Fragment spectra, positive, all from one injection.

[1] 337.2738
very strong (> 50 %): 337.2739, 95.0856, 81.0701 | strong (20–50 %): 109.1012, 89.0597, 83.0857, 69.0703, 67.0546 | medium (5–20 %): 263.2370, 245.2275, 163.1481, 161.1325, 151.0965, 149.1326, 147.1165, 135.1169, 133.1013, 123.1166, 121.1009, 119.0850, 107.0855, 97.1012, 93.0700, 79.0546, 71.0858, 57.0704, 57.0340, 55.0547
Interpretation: Tentatively the lipid MG 18:2 (C21H38O4, [M+H-H2O]+). (p = 0.70). tR 5.5 min.
Assigned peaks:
- 337.2739 = C21H37O3+ (precursor)
- 263.2370 = C18H31O+ loss of C3H6O2
- 245.2275 = C18H29+ loss of C3H8O3
- 163.1481 = C12H19+
- 161.1325 = C12H17+
- 149.1326 = C11H17+
- 147.1165 = C11H15+
- 135.1169 = C10H15+
- 133.1013 = C10H13+
- 123.1166 = C9H15+
- 121.1009 = C9H13+
- 119.0850 = C9H11+
- 109.1012 = C8H13+
- 107.0855 = C8H11+
- 97.1012 = C7H13+
- 95.0856 = C7H11+
- 93.0700 = C7H9+
- 83.0857 = C6H11+
- 81.0701 = C6H9+
- 79.0546 = C6H7+
- 71.0858 = C5H11+
- 69.0703 = C5H9+
- 67.0546 = C5H7+
- 57.0704 = C4H9+
- 57.0340 = C3H5O+
- 55.0547 = C4H7+

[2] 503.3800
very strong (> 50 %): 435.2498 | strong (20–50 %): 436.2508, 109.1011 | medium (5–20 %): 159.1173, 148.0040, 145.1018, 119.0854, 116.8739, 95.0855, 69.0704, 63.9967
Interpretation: Fragments with one fitting formula: 159.1173 C12H15+, 145.1018 C11H13+, 119.0854 C9H11+, 109.1011 C8H13+, 95.0855 C7H11+, 69.0704 C5H9+. No formula scored well. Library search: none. tR 4.8 min.

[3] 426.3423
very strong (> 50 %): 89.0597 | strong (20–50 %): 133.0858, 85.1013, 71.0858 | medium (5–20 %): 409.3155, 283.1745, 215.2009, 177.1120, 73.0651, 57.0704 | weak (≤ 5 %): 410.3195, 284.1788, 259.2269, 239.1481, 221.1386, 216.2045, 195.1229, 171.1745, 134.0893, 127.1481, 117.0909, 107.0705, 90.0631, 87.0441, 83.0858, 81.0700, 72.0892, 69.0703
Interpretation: [M+NH4]+ of C21H44O7; a weak lead is CCCCCCCCCOCCOCCOCCOCCOCCOCCO or something close to it. Class: Organooxygen compounds. (p = 0.51). tR 5.0 min.
Ranked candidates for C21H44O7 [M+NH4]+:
- 37% CCCCCCCCCOCCOCCOCCOCCOCCOCCO
- 4% CC(C)CCCCCCOCCOCCOCCOCCOCCOCCO (in silico)
- 59% other
Assigned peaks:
- 409.3155 = C21H45O7+ loss of NH3
- 283.1745 = C12H27O7+
- 215.2009 = C13H27O2+
- 177.1120 = C8H17O4+
- 133.0858 = C6H13O3+
- 89.0597 = C4H9O2+
- 85.1013 = C6H13+
- 73.0651 = C4H9O+
- 71.0858 = C5H11+
- 69.0703 = C5H9+
- 57.0704 = C4H9+

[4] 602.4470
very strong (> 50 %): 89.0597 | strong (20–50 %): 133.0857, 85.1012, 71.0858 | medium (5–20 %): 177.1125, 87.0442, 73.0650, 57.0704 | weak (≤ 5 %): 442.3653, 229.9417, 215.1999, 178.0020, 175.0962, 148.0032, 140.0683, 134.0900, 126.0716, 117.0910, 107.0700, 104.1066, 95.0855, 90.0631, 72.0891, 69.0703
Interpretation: [M+NH4]+ of C29H60O11; best candidate, uncertain: CCCCCCCCCOCCOCCOCCOCCOCCOCCOCCOCCOCCOCCO. Class: Organooxygen compounds. (p = 0.60). tR 5.0 min.
Ranked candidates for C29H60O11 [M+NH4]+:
- 60% CCCCCCCCCOCCOCCOCCOCCOCCOCCOCCOCCOCCOCCO
- 40% other
Assigned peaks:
- 177.1125 = C8H17O4+
- 133.0857 = C6H13O3+
- 117.0910 = C6H13O2+
- 89.0597 = C4H9O2+
- 87.0442 = C4H7O2+
- 85.1012 = C6H13+
- 73.0650 = C4H9O+
- 71.0858 = C5H11+
- 57.0704 = C4H9+

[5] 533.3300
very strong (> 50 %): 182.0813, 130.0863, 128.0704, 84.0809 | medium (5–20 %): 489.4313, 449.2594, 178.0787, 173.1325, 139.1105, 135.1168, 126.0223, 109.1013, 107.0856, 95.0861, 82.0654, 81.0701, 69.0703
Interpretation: Fragments with one fitting formula: 173.1325 C13H17+, 135.1168 C10H15+, 109.1013 C8H13+, 107.0856 C8H11+, 95.0861 C7H11+, 84.0809 C5H10N+, 82.0654 C5H8N+, 81.0701 C6H9+, 69.0703 C5H9+. No formula scored well. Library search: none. tR 4.4 min.

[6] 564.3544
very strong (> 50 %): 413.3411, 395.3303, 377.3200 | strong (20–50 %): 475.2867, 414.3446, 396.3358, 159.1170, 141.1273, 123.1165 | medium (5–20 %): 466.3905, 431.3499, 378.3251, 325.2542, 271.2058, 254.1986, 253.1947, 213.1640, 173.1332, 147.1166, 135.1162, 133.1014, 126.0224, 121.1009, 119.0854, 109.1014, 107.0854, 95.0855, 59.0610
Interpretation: C28H54NO8S+; most likely C28H50O8S as [M+NH4]+. No structure assigned. tR 4.3 min.

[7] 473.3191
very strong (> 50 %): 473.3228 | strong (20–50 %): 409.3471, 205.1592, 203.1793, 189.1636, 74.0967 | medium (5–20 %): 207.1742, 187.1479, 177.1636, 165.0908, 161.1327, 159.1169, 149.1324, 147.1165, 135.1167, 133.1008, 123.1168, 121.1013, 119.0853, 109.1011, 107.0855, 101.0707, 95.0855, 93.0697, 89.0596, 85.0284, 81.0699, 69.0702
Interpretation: Fragments with one fitting formula: 161.1327 C12H17+, 159.1169 C12H15+, 149.1324 C11H17+, 147.1165 C11H15+, 135.1167 C10H15+, 133.1008 C10H13+, 123.1168 C9H15+, 121.1013 C9H13+, 119.0853 C9H11+, 109.1011 C8H13+, 107.0855 C8H11+, 101.0707 C4H9N2O+, 95.0855 C7H11+, 93.0697 C7H9+, 89.0596 C4H9O2+, 85.0284 C4H5O2+, 81.0699 C6H9+, 74.0967 C4H12N+, 69.0702 C5H9+. No formula scored well. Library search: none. tR 5.3 min.

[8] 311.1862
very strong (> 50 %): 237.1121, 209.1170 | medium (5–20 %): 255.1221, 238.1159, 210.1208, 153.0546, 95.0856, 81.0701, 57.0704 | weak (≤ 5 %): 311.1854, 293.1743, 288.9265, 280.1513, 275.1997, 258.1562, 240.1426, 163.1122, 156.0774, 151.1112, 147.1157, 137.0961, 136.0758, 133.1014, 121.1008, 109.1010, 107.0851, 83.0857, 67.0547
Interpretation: C17H27O5+; most likely C17H26O5 as [M+H]+. No structure assigned. (p = 0.79). tR 4.6 min.
Assigned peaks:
- 311.1854 = C17H27O5+ (precursor)
- 255.1221 = C13H19O5+ loss of C4H8
- 237.1121 = C13H17O4+ loss of C4H10O
- 209.1170 = C12H17O3+
- 153.0546 = C8H9O3+
- 121.1008 = C9H13+
- 95.0856 = C7H11+
- 83.0857 = C6H11+
- 81.0701 = C6H9+
- 57.0704 = C4H9+

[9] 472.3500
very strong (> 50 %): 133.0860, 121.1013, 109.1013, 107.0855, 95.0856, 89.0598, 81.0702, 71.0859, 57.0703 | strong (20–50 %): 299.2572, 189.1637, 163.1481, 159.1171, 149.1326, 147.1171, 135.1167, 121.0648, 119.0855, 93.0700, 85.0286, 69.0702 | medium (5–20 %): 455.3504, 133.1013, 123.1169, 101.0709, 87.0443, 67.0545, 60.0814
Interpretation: Fragments with one fitting formula: 163.1481 C12H19+, 159.1171 C12H15+, 149.1326 C11H17+, 147.1171 C11H15+, 135.1167 C10H15+, 133.1013 C10H13+, 123.1169 C9H15+, 121.1013 C9H13+, 119.0855 C9H11+, 109.1013 C8H13+, 107.0855 C8H11+, 101.0709 C4H9N2O+, 95.0856 C7H11+, 93.0700 C7H9+, 89.0598 C4H9O2+, 87.0443 C4H7O2+, 85.0286 C4H5O2+, 81.0702 C6H9+, 71.0859 C5H11+, 69.0702 C5H9+, 67.0545 C5H7+, 60.0814 C3H10N+, 57.0703 C4H9+. No formula scored well. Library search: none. tR 5.2 min.

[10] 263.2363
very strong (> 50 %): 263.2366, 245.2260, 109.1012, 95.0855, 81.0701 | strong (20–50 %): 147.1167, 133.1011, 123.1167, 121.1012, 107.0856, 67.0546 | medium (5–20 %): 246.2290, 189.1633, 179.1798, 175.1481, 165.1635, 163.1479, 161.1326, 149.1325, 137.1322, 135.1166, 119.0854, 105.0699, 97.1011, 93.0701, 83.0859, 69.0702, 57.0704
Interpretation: Ion formula C18H31O+; adduct and structure open. Class: Fatty Acyls. (p = 1.00). tR 5.3 min.
Assigned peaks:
- 263.2366 = C18H31O+ (precursor)
- 245.2260 = C18H29+ loss of H2O
- 189.1633 = C14H21+ loss of C4H10O
- 179.1798 = C13H23+ loss of C5H8O
- 175.1481 = C13H19+ loss of C5H12O
- 165.1635 = C12H21+ loss of C6H10O
- 163.1479 = C12H19+
- 161.1326 = C12H17+
- 149.1325 = C11H17+
- 147.1167 = C11H15+
- 137.1322 = C10H17+
- 135.1166 = C10H15+
- 133.1011 = C10H13+
- 123.1167 = C9H15+
- 121.1012 = C9H13+
- 119.0854 = C9H11+
- 109.1012 = C8H13+
- 107.0856 = C8H11+
- 105.0699 = C8H9+
- 97.1011 = C7H13+
- 95.0855 = C7H11+
- 93.0701 = C7H9+
- 83.0859 = C6H11+
- 81.0701 = C6H9+
- 69.0702 = C5H9+
- 67.0546 = C5H7+
- 57.0704 = C4H9+

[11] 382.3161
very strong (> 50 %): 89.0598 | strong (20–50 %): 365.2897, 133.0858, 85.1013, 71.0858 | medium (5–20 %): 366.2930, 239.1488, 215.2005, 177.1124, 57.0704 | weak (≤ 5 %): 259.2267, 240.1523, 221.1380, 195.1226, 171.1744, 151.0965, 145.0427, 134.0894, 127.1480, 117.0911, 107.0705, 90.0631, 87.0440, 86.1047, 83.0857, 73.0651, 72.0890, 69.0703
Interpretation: [M+NH4]+ of C19H40O6; a weak lead is 3,6,9,12,15-Pentaoxatetracosan-1-ol, CCCCCCCCCOCCOCCOCCOCCOCCO or something close to it. Class: Organooxygen compounds. (p = 0.51). tR 5.0 min.
Ranked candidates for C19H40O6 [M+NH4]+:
- 37% 3,6,9,12,15-Pentaoxatetracosan-1-ol, CCCCCCCCCOCCOCCOCCOCCOCCO
- 7% CCC(C)CCCCCOCCOCCOCCOCCOCCO
- 7% CCCCCCC(C)COCCOCCOCCOCCOCCO
- 5% CCCC(C)CCCCOCCOCCOCCOCCOCCO
- 5% CCCCCC(C)CCOCCOCCOCCOCCOCCO
- 39% other
Assigned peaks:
- 365.2897 = C19H41O6+ loss of NH3
- 239.1488 = C10H23O6+
- 177.1124 = C8H17O4+
- 133.0858 = C6H13O3+
- 89.0598 = C4H9O2+
- 85.1013 = C6H13+
- 73.0651 = C4H9O+
- 71.0858 = C5H11+
- 57.0704 = C4H9+

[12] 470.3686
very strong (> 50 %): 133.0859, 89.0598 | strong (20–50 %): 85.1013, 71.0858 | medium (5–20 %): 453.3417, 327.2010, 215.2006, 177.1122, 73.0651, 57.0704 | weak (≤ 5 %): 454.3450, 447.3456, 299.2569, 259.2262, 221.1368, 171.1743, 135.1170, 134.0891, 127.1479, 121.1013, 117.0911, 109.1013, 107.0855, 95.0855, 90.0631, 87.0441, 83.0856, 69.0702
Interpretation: [M+NH4]+ of C23H48O8; a weak lead is CCCCCCCCCOCCOCCOCCOCCOCCOCCOCCO or something close to it. Class: Organooxygen compounds. (p = 0.52). tR 5.0 min.
Ranked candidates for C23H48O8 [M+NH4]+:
- 41% CCCCCCCCCOCCOCCOCCOCCOCCOCCOCCO
- 3% CCC(C)CCCCCOCCOCCOCCOCCOCCOCCOCCO (in silico)
- 3% CC(C)CCCCCCOCCOCCOCCOCCOCCOCCOCCO (in silico)
- 53% other
Assigned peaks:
- 453.3417 = C23H49O8+ loss of NH3
- 327.2010 = C14H31O8+
- 215.2006 = C13H27O2+
- 177.1122 = C8H17O4+
- 133.0859 = C6H13O3+
- 117.0911 = C6H13O2+
- 89.0598 = C4H9O2+
- 85.1013 = C6H13+
- 73.0651 = C4H9O+
- 71.0858 = C5H11+
- 69.0702 = C5H9+
- 57.0704 = C4H9+

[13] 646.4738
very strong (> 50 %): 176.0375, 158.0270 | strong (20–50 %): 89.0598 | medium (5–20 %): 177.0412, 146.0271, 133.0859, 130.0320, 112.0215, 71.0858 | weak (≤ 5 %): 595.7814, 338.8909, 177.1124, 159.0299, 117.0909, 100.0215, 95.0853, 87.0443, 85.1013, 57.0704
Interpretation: Fragments with one fitting formula: 89.0598 C4H9O2+, 71.0858 C5H11+. Candidate ion formulas, none certain: C35H68NO7S+ 0.09. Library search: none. tR 5.1 min.

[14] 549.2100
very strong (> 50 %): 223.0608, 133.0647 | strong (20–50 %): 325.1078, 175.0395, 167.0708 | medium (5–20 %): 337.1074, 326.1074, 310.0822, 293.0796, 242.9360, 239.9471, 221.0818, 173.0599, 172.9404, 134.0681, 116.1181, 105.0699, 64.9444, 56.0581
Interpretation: Fragments with one fitting formula: 116.1181 C5H14N3+, 105.0699 C8H9+. No formula scored well. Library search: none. tR 4.6 min.

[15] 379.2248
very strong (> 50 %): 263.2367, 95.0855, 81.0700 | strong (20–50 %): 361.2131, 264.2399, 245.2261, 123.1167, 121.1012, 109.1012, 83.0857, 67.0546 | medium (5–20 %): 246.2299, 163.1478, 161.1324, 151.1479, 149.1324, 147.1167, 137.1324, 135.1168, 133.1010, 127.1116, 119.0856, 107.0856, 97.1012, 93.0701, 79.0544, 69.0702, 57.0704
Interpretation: C18H36O6P+; most likely C18H35O6P as [M+H]+. No structure assigned. Another ion of the same compound would help confirm this. (p = 0.73). tR 4.6 min.
Assigned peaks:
- 361.2131 = C18H34O5P+ loss of H2O
- 163.1478 = C12H19+
- 161.1324 = C12H17+
- 151.1479 = C11H19+
- 149.1324 = C11H17+
- 147.1167 = C11H15+
- 137.1324 = C10H17+
- 135.1168 = C10H15+
- 133.1010 = C10H13+
- 127.1116 = C8H15O+
- 123.1167 = C9H15+
- 121.1012 = C9H13+
- 119.0856 = C9H11+
- 109.1012 = C8H13+
- 107.0856 = C8H11+
- 97.1012 = C7H13+
- 95.0855 = C7H11+
- 93.0701 = C7H9+
- 83.0857 = C6H11+
- 81.0700 = C6H9+
- 79.0544 = C6H7+
- 69.0702 = C5H9+
- 67.0546 = C5H7+
- 57.0704 = C4H9+

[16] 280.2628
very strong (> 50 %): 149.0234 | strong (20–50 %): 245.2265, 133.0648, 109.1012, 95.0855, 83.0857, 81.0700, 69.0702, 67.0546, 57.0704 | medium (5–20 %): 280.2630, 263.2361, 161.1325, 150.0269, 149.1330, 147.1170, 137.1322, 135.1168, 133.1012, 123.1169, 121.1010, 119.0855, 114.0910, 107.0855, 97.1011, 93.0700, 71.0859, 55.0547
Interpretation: Ion formula C18H34NO+; adduct and structure open. (p = 0.96). tR 5.1 min.
Assigned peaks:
- 280.2630 = C18H34NO+ (precursor)
- 263.2361 = C18H31O+ loss of NH3
- 245.2265 = C18H29+ loss of H2O + NH3
- 149.1330 = C11H17+
- 147.1170 = C11H15+
- 137.1322 = C10H17+
- 135.1168 = C10H15+
- 133.1012 = C10H13+
- 123.1169 = C9H15+
- 121.1010 = C9H13+
- 119.0855 = C9H11+
- 114.0910 = C6H12NO+
- 109.1012 = C8H13+
- 107.0855 = C8H11+
- 97.1011 = C7H13+
- 95.0855 = C7H11+
- 93.0700 = C7H9+
- 83.0857 = C6H11+
- 81.0700 = C6H9+
- 71.0859 = C5H11+
- 69.0702 = C5H9+
- 67.0546 = C5H7+
- 57.0704 = C4H9+
- 55.0547 = C4H7+

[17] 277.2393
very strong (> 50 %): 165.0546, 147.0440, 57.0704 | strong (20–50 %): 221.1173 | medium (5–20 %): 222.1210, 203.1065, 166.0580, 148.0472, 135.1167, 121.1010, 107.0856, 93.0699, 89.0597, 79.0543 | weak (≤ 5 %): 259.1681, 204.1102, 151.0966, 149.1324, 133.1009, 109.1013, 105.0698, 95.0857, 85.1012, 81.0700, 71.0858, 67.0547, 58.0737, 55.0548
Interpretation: Ion formula C15H33O4+; adduct and structure open. Much of the strong signal is not assigned to this ion. tR 5.1 min.

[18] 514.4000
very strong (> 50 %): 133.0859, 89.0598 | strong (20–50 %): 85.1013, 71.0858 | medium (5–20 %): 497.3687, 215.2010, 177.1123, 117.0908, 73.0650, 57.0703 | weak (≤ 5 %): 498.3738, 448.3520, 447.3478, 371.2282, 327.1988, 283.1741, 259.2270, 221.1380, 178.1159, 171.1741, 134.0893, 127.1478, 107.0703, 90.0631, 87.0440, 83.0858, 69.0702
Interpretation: Fragments with one fitting formula: 89.0598 C4H9O2+, 85.1013 C6H13+, 71.0858 C5H11+, 57.0703 C4H9+. No formula scored well. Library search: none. tR 5.0 min.

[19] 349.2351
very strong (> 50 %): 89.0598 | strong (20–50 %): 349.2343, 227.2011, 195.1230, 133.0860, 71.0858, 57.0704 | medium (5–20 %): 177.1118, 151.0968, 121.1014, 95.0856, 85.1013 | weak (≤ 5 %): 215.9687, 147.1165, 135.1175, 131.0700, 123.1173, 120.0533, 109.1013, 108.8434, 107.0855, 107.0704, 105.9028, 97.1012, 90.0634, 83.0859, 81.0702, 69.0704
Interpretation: C19H34NaO4+; most likely C19H34O4 as [M+Na]+. No structure assigned. (p = 0.75). tR 5.3 min.
Assigned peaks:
- 349.2343 = C19H34NaO4+ (precursor)
- 227.2011 = C14H27O2+
- 151.0968 = C6H15O4+
- 121.1014 = C9H13+
- 95.0856 = C7H11+
- 85.1013 = C6H13+
- 71.0858 = C5H11+
- 57.0704 = C4H9+

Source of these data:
Source: Mus musculus
MS platform: Q Exactive
Preparation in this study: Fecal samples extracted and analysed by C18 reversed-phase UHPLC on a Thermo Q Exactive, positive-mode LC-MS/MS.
Run details: time: before sleep disruption; strain: C57BL/6N; method: C18 RP UHPLC, Q Exactive, positive mode; latitude and longitude as deposited: 42.06 N, 87.67 W; medium: high-fat diet; material: feces; treatment: sleep disruption
Data set: ONR MouseStudy
